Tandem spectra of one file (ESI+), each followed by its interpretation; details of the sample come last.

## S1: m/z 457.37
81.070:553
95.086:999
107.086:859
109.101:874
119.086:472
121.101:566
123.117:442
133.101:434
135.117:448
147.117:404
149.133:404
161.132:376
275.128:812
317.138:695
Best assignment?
Fragments with one fitting formula: 161.132 C12H17+, 149.133 C11H17+, 147.117 C11H15+, 123.117 C9H15+, 119.086 C9H11+, 109.101 C8H13+, 107.086 C8H11+, 95.086 C7H11+, 81.070 C6H9+. Retention 6.2 min.

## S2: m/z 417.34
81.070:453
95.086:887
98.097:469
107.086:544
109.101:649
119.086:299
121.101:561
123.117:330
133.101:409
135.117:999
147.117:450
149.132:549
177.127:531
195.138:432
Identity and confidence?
Fragments with one fitting formula: 149.132 C11H17+, 147.117 C11H15+, 123.117 C9H15+, 119.086 C9H11+, 109.101 C8H13+, 107.086 C8H11+, 98.097 C6H12N+, 95.086 C7H11+, 81.070 C6H9+. Retention 6.8 min.

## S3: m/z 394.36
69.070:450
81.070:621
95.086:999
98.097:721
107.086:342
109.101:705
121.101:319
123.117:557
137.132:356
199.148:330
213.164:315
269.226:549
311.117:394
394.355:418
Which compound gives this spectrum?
Fragments with one fitting formula: 137.132 C10H17+, 123.117 C9H15+, 109.101 C8H13+, 107.086 C8H11+, 98.097 C6H12N+, 95.086 C7H11+, 81.070 C6H9+, 69.070 C5H9+. Retention 6.8 min.

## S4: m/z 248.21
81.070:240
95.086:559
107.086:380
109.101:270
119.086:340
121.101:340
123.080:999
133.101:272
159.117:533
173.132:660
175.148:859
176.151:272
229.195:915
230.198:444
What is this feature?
Fragments with one fitting formula: 173.132 C13H17+, 159.117 C12H15+, 109.101 C8H13+, 95.086 C7H11+, 81.070 C6H9+. Retention 6.1 min.

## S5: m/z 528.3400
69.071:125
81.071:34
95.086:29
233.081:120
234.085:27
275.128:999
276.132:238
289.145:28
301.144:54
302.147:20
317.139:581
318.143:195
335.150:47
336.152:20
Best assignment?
Likely formula C32H46O6 ([M+H]+, ion C32H47O6+). What was isolated is the M+1 isotope of that ion. Confidence 0.83. Retention 7.4 min.

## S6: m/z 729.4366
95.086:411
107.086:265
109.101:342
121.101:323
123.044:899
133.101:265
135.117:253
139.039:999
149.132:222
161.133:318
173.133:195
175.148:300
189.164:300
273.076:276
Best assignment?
Fragments with one fitting formula: 173.133 C13H17+, 161.133 C12H17+, 149.132 C11H17+, 139.039 C7H7O3+, 123.044 C7H7O2+, 109.101 C8H13+, 107.086 C8H11+, 95.086 C7H11+. Retention 6.6 min.

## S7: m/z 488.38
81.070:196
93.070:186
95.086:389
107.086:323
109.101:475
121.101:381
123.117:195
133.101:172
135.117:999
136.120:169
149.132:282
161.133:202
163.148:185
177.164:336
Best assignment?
Ion formula probably C31H51O4+. What was isolated is the M+1 isotope of that ion. Confidence 0.65. Retention 7.2 min.

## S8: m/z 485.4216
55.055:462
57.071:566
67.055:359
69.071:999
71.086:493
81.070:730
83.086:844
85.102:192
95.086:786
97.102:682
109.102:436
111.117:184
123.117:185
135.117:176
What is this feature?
Fragments with one fitting formula: 123.117 C9H15+, 111.117 C8H15+, 109.102 C8H13+, 97.102 C7H13+, 95.086 C7H11+, 85.102 C6H13+, 83.086 C6H11+, 81.070 C6H9+, 71.086 C5H11+, 69.071 C5H9+. Retention 7.5 min.

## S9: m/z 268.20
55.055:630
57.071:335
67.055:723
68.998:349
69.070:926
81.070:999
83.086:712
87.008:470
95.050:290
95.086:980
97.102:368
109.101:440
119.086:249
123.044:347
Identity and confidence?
Fragments with one fitting formula: 97.102 C7H13+, 83.086 C6H11+, 69.070 C5H9+, 67.055 C5H7+. Retention 6.8 min.

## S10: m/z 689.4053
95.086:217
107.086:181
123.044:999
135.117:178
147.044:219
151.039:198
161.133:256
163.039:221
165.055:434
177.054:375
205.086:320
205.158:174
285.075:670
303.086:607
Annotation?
Fragments with one fitting formula: 161.133 C12H17+, 123.044 C7H7O2+, 107.086 C8H11+, 95.086 C7H11+. Retention 6.4 min.

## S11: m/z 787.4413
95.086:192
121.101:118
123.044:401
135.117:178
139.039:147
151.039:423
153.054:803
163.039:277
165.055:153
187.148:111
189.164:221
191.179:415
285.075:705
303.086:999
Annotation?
Fragments with one fitting formula: 153.054 C8H9O3+, 123.044 C7H7O2+, 95.086 C7H11+. Retention 6.2 min.

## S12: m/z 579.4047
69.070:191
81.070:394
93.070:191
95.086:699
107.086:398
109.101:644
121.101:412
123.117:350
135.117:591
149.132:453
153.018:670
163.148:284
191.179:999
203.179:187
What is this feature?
Fragments with one fitting formula: 163.148 C12H19+, 149.132 C11H17+, 123.117 C9H15+, 109.101 C8H13+, 107.086 C8H11+, 95.086 C7H11+, 93.070 C7H9+, 81.070 C6H9+, 69.070 C5H9+. Retention 7.2 min.

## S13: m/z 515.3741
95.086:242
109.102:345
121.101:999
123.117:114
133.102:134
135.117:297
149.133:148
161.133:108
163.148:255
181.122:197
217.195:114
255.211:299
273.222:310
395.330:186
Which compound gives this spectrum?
Fragments with one fitting formula: 163.148 C12H19+, 161.133 C12H17+, 149.133 C11H17+, 123.117 C9H15+, 109.102 C8H13+, 95.086 C7H11+. Retention 7.6 min.

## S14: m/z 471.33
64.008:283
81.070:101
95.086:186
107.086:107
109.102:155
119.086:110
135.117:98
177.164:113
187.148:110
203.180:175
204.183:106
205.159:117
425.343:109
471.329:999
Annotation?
Fragments with one fitting formula: 119.086 C9H11+, 109.102 C8H13+, 107.086 C8H11+, 95.086 C7H11+, 81.070 C6H9+. Retention 6.6 min.

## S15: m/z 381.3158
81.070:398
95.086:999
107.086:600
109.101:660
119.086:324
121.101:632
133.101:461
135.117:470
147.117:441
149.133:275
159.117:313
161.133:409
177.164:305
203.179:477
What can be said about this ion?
Fragments with one fitting formula: 161.133 C12H17+, 159.117 C12H15+, 149.133 C11H17+, 147.117 C11H15+, 119.086 C9H11+, 109.101 C8H13+, 107.086 C8H11+, 95.086 C7H11+, 81.070 C6H9+. Retention 7.2 min.

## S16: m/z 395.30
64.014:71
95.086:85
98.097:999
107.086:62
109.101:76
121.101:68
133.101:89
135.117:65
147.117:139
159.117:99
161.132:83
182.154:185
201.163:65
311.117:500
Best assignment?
Fragments with one fitting formula: 161.132 C12H17+, 159.117 C12H15+, 147.117 C11H15+, 109.101 C8H13+, 107.086 C8H11+, 98.097 C6H12N+, 95.086 C7H11+. Retention 6.2 min.

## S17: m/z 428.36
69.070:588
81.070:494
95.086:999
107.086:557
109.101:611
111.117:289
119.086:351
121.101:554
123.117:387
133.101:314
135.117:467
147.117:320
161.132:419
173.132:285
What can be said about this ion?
Ion formula probably C29H47O2+. What was isolated is the M+1 isotope of that ion. Confidence 0.87. Retention 6.2 min.

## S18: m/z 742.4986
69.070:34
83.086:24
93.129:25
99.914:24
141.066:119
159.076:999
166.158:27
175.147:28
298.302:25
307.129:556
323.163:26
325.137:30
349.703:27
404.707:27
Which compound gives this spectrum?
Fragments with one fitting formula: 159.076 C6H11N2O3+, 141.066 C6H9N2O2+. Retention 7.3 min.

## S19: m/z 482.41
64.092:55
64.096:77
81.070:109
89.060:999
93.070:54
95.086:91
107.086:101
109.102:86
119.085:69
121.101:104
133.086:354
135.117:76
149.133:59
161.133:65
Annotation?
Fragments with one fitting formula: 161.133 C12H17+, 149.133 C11H17+, 119.085 C9H11+, 109.102 C8H13+, 107.086 C8H11+, 95.086 C7H11+, 93.070 C7H9+, 89.060 C4H9O2+, 81.070 C6H9+. Retention 7.1 min.

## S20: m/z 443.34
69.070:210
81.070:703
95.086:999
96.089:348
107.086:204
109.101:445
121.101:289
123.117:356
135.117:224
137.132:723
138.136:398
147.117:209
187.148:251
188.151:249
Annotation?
Fragments with one fitting formula: 147.117 C11H15+, 137.132 C10H17+, 123.117 C9H15+, 109.101 C8H13+, 107.086 C8H11+, 95.086 C7H11+, 81.070 C6H9+, 69.070 C5H9+. Retention 6.4 min.

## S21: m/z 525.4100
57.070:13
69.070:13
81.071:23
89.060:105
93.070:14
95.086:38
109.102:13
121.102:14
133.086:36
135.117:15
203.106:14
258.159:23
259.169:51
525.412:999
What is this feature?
Fragments with one fitting formula: 109.102 C8H13+, 95.086 C7H11+, 93.070 C7H9+, 89.060 C4H9O2+, 69.070 C5H9+, 57.070 C4H9+. Retention 7.5 min.

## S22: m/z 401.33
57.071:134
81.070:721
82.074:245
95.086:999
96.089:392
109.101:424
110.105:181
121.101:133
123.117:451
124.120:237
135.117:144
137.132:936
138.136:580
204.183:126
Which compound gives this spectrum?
Fragments with one fitting formula: 137.132 C10H17+, 123.117 C9H15+, 109.101 C8H13+, 95.086 C7H11+, 81.070 C6H9+. Retention 6.5 min.

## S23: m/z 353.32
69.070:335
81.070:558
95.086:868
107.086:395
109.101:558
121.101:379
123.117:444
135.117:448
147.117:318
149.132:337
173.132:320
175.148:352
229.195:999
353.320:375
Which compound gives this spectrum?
Fragments with one fitting formula: 173.132 C13H17+, 149.132 C11H17+, 147.117 C11H15+, 123.117 C9H15+, 109.101 C8H13+, 107.086 C8H11+, 95.086 C7H11+, 81.070 C6H9+, 69.070 C5H9+. Retention 6.5 min.

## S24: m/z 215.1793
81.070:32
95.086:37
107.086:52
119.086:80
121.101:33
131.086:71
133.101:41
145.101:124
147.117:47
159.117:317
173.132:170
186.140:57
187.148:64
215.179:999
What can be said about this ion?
Fragments with one fitting formula: 173.132 C13H17+, 159.117 C12H15+, 147.117 C11H15+, 145.101 C11H13+, 131.086 C10H11+, 119.086 C9H11+, 107.086 C8H11+, 95.086 C7H11+, 81.070 C6H9+. Retention 6.1 min.

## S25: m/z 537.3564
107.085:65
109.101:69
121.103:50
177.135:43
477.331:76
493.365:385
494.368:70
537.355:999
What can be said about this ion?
Fragments with one fitting formula: 109.101 C8H13+, 107.085 C8H11+. Retention 6.8 min.

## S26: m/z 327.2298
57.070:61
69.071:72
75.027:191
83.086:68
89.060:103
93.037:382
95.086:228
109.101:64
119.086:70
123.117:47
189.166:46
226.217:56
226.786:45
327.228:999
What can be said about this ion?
Fragments with one fitting formula: 123.117 C9H15+, 119.086 C9H11+, 109.101 C8H13+, 95.086 C7H11+, 89.060 C4H9O2+, 83.086 C6H11+, 69.071 C5H9+, 57.070 C4H9+. Retention 6.8 min.

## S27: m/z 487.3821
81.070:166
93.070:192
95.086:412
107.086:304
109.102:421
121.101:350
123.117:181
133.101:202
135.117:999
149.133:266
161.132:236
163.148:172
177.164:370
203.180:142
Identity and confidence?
Fragments with one fitting formula: 163.148 C12H19+, 161.132 C12H17+, 149.133 C11H17+, 123.117 C9H15+, 109.102 C8H13+, 107.086 C8H11+, 95.086 C7H11+, 93.070 C7H9+, 81.070 C6H9+. Retention 7.1 min.

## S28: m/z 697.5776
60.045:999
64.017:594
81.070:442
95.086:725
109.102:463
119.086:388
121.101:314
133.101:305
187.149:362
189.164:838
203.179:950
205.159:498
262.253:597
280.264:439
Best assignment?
Fragments with one fitting formula: 119.086 C9H11+, 109.102 C8H13+, 95.086 C7H11+, 81.070 C6H9+. Retention 7.6 min.

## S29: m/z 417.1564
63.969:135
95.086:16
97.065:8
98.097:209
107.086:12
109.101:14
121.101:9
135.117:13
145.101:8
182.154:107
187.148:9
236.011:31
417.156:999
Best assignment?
Fragments with one fitting formula: 109.101 C8H13+, 107.086 C8H11+, 98.097 C6H12N+, 95.086 C7H11+. Retention 6.1 min.

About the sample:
Source: Euphorbiaceae
Mass spectrometer: Q-Exactive Plus
Preparation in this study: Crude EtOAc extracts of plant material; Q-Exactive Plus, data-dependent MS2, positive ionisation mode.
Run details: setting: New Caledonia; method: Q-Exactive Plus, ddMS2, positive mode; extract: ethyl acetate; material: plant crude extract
Title: New Caledonian Euphorbiaceae part1
Keywords: euphorbiaceae, new-caledonia
Repository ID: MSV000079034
